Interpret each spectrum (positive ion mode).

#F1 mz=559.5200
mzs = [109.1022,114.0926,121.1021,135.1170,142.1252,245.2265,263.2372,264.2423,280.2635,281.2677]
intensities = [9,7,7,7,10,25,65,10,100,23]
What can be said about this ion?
Composition C36H67N2O2+; not identified further. Another ion of the same compound would help confirm this. Eluted at 9.7 min.

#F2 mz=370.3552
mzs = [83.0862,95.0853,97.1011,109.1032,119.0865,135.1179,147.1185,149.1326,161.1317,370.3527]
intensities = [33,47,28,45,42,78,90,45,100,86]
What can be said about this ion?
Low-mass fragments fit 149.1326 C11H17+, 147.1185 C11H15+, 135.1179 C10H15+, 119.0865 C9H11+, 97.1011 C7H13+, 95.0853 C7H11+, 83.0862 C6H11+. Eluted at 11.4 min.

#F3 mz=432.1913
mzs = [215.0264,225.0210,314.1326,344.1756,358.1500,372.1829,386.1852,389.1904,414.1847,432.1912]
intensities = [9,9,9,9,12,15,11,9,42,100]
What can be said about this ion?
Precursor loses H2O to 414.1847. Eluted at 8.5 min.

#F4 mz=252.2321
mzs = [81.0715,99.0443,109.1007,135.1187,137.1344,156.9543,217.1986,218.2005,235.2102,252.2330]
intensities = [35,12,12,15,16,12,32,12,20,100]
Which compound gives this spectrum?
Best ion formula, uncertain: C16H30NO+. Eluted at 8.8 min.

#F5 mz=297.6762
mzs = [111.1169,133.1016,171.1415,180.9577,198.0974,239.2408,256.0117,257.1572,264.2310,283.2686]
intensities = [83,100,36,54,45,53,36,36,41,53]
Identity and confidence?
No annotation. Eluted at 9.6 min.

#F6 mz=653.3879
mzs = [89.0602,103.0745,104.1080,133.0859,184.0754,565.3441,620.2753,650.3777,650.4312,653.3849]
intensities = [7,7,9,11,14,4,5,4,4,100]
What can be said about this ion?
Low-mass fragments fit 104.1080 C5H14NO+, 89.0602 C4H9O2+. Often a marker: 104.1080 (choline), 89.0602 (polyethylene glycol unit); isomers are possible. Eluted at 9.3 min.

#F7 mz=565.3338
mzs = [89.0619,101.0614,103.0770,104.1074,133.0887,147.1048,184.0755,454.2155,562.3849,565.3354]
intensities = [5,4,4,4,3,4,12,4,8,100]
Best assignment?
Low-mass fragments fit 104.1074 C5H14NO+. Often a marker: 104.1074 (choline); isomers are possible. Eluted at 9.4 min.

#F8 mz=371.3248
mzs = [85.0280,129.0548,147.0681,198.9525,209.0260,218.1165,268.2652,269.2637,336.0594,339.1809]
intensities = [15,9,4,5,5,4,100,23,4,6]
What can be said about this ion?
Composition C21H43N2O3+; not identified further. Class: Carboxylic acids and derivatives. A better scan would help confirm this. Confidence 0.96. Eluted at 7.5 min.
Annotated peaks: 268.2652 C17H34NO+ | 129.0548 C6H9O3+ | 85.0280 C4H5O2+

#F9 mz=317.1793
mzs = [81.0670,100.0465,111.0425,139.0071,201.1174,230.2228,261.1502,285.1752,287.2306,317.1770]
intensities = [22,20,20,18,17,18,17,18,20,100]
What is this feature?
Unknown. Eluted at 9.9 min.

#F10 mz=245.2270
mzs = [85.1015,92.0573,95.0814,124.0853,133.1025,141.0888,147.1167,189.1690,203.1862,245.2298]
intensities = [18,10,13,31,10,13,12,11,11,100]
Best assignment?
Low-mass fragments fit 133.1025 C10H13+, 85.1015 C6H13+. Eluted at 11.7 min.

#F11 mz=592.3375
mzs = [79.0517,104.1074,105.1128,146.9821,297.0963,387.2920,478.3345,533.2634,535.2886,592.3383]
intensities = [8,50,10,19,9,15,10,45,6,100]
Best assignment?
Probably LPC 22:5, C30H52NO7P, as [M+Na]+. Confidence 0.74. Eluted at 8.3 min.
Annotated peaks: 592.3383 C30H52NNaO7P+ (precursor) | 387.2920 C25H39O3+ | 146.9821 C2H5NaO4P+ | 104.1074 C5H14NO+

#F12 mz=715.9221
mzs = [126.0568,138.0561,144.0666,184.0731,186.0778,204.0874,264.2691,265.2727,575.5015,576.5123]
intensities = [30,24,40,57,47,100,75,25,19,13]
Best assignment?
Low-mass fragments fit 144.0666 C6H10NO3+, 138.0561 C7H8NO2+. Eluted at 11.2 min.

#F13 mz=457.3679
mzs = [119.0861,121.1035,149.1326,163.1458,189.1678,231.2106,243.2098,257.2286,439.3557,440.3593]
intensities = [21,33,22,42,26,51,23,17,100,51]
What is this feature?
Low-mass fragments fit 149.1326 C11H17+, 119.0861 C9H11+. Eluted at 9.6 min.

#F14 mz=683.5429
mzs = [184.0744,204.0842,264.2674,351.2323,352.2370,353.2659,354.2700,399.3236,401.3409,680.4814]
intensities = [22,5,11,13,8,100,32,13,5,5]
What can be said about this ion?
Best ion formula, uncertain: C38H76NaO8+. Another ion of the same compound would help confirm this. Eluted at 10.2 min.

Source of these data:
Species: Mus musculus
Instrument: maXis 4G
Study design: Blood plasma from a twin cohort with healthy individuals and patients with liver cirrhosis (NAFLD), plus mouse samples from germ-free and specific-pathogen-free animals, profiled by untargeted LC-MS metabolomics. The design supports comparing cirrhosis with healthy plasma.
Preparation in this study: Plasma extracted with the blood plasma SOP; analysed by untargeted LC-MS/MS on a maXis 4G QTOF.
Run details: group: germ-free mouse
Data set: Nobel twin study blood plasma
Tags: blood, serum, twins, NAFLD, Cirrhosis
